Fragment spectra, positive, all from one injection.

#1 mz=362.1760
362.176 (I=100) = precursor, 360.161 (I=16), 347.152 (I=6), 346.146 (I=10) = C22H20NO3+ (CH4 lost), 345.136 (I=1), 344.128 (I=5), 338.065 (I=1), 332.128 (I=2) = C21H18NO3+ (C2H6 lost), 331.158 (I=3), 330.149 (I=3) = C22H20NO2+ (CH4O lost), 318.151 (I=2) = C21H20NO2+ (C2H4O lost), 317.144 (I=1), 316.135 (I=2) = C21H18NO2+ (C2H6O lost), 304.133 (I=1) = C20H18NO2+ (C3H6O lost), 231.830 (I=1)
Annotation: Likely formula C23H23NO3 ([M+H]+, ion C23H24NO3+). Observed at 2.0 min.
Possible structures for C23H23NO3 [M+H]+ (probability): 10% COc1ccc2c3c(c4cc(OC)c(OC)cc4c2c1)CN1CCCC1=C3 (in silico) | 3% COc1cc2c(cc1OC)C1CCCCC1N=C2c1cc2ccccc2o1 | 3% COc1ccc2c3c(c4cc(OC)c(OC)cc4c2c1)C=C1CCCN1C3 (in silico) | 84% none of these

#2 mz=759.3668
380.187 (I=27) = C23H26NO4+, 362.176 (I=100) = C23H24NO3+, 360.161 (I=12) = C23H22NO3+, 347.153 (I=5) = C25H19N2+, 346.145 (I=5) = C22H20NO3+
Annotation: Best ion formula, uncertain: C46H51N2O8+. Another ion of the same compound would help confirm this. Observed at 2.0 min.

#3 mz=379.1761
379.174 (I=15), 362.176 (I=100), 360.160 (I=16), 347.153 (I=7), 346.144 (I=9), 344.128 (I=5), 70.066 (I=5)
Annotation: By mass alone: 70.066 C4H8N+. Formula candidates: C21H23N4O3+, score 0.34. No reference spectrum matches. Observed at 2.0 min.

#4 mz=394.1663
394.166 (I=100) = precursor, 376.155 (I=89) = C23H22NO4+ (H2O lost), 361.132 (I=6), 360.124 (I=38) = C22H18NO4+ (CH6O lost), 333.138 (I=4), 332.129 (I=16) = C21H18NO3+ (C2H6O2 lost), 320.130 (I=3)
Annotation: Best ion formula, uncertain: C23H24NO5+. Observed at 2.0 min.
Possible structures for C23H23NO5 [M+H]+ (probability): 24% COc1ccc2c3c(c4cc(OC)c(OC)cc4c2c1)CN1C(=O)CCC1C3O | 5% COc1cc2c(cc1OC)-c1cc(-c3cccc(C(=O)O)c3OC)c(C)n1CC2 | 71% none of these

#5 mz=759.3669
380.187 (I=29) = C23H26NO4+, 362.176 (I=100) = C23H24NO3+, 360.160 (I=11) = C23H22NO3+, 347.152 (I=5), 346.145 (I=5) = C22H20NO3+
Annotation: Best ion formula, uncertain: C46H51N2O8+. Another ion of the same compound would help confirm this. Observed at 2.1 min.

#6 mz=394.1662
394.166 (I=100) = precursor, 376.155 (I=69) = C23H22NO4+ (H2O lost), 361.132 (I=5), 360.124 (I=33) = C22H18NO4+ (CH6O lost), 333.138 (I=6), 332.129 (I=15) = C21H18NO3+ (C2H6O2 lost), 321.138 (I=3), 320.128 (I=6) = C20H18NO3+ (C3H6O2 lost), 281.118 (I=2), 70.066 (I=5) = C4H8N+
Annotation: Best ion formula, uncertain: C23H24NO5+. Observed at 2.1 min.
Possible structures for C23H23NO5 [M+H]+ (probability): 24% COc1ccc2c3c(c4cc(OC)c(OC)cc4c2c1)CN1C(=O)CCC1C3O | 5% COc1cc2c(cc1OC)-c1cc(-c3cccc(C(=O)O)c3OC)c(C)n1CC2 | 71% none of these

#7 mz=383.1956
383.195 (I=9) = precursor, 365.186 (I=100) = C22H25N2O3+ (H2O lost), 363.175 (I=26), 349.155 (I=11) = C21H21N2O3+ (CH6O lost), 347.140 (I=5), 334.170 (I=3), 110.936 (I=3)
Annotation: Best ion formula, uncertain: C22H27N2O4+. Observed at 2.1 min.

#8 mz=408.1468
408.143 (I=51) = precursor, 390.133 (I=100) = C23H20NO5+ (H2O lost), 378.134 (I=20) = C22H20NO5+ (CH2O lost), 362.140 (I=74) = C22H20NO4+ (CH2O2 lost), 348.125 (I=22) = C21H18NO4+ (C2H4O2 lost), 344.126 (I=10), 323.093 (I=20) = C19H15O5+ (C4H7NO lost), 320.130 (I=12) = C20H18NO3+ (C3H4O3 lost), 295.099 (I=13), 69.988 (I=7), 66.018 (I=6), 50.076 (I=7)
Annotation: Best ion formula, uncertain: C23H22NO6+. Observed at 2.1 min.
Possible structures for C23H21NO6 [M+H]+ (probability): 15% COc1ccc(N2C3=C(C(=O)CCC3)C3(O)C(=O)c4ccccc4C23O)c(OC)c1 | 5% COc1ccc(N2C3=C(C(=O)CCC3)C3(O)C(=O)c4ccccc4C23O)cc1OC | 80% none of these

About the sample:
MS platform: LTQ Orbitrap
Preparation in this study: Pure compounds analysed on an LTQ Orbitrap in positive ionisation mode.
Sample metadata: method: LTQ Orbitrap, positive mode; material: pure plant-derived natural compound; run type: standard
Study: MSMS-Chooser-[PF021361-STds]
Tags: Natural Products, Plant isolated compounds, Pure compounds
